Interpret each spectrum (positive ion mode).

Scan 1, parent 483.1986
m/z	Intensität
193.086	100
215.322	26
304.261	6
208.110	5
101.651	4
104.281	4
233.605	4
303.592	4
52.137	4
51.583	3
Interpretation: [M+Na]+ of C25H32O8; best candidate, uncertain: C=CCc1cc(OC)c(OC(C)C(OC(C)=O)c2cc(OC)c(OC)c(OC)c2)c(OC)c1. Likely class: Benzene and substituted derivatives. This scan alone may not settle the call. (p = 0.53).
Ranked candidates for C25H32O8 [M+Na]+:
C=CCc1cc(OC)c(OC(C)C(OC(C)=O)c2cc(OC)c(OC)c(OC)c2)c(OC)c1, p=0.53
something else, p=0.47

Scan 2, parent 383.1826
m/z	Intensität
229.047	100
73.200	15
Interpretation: Tentatively COc1c(C)c2c(c(O)c1CC=C(C)CCCC(C)C(C)=O)C(=O)OC2 or a related isomer (C21H28O5, [M+Na]+). This scan alone may not settle the call. (p = 0.51).
Ranked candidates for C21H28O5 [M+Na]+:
COc1c(C)c2c(c(O)c1CC=C(C)CCCC(C)C(C)=O)C(=O)OC2, p=0.29
COc1c(C)c2c(c(O)c1CC=C(C)CCC=C(C)CCO)C(=O)OC2, p=0.18
something else, p=0.53

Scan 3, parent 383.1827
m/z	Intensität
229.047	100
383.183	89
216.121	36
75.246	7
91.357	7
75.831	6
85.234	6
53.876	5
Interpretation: Best ion formula, uncertain: C21H28NaO5+. (p = 0.54).
Ranked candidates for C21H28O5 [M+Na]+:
COc1c(C)c2c(c(O)c1CC=C(C)CCCC(C)C(C)=O)C(=O)OC2, p=0.22
COc1c(C)c2c(c(O)c1CC=C(C)CCC=C(C)CCO)C(=O)OC2, p=0.09
something else, p=0.69
